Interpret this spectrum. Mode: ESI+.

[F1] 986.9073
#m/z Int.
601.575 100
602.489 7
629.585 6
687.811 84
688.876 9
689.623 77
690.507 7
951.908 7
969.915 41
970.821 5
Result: Tentative composition C63H120NO6+. RT 1800 s.

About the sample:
Organism or sample type: Homo sapiens
Preparation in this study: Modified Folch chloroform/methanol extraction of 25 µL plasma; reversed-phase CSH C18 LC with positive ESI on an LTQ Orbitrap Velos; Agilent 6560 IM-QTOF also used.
Extract: modified Folch chloroform/methanol
Material: plasma
Method: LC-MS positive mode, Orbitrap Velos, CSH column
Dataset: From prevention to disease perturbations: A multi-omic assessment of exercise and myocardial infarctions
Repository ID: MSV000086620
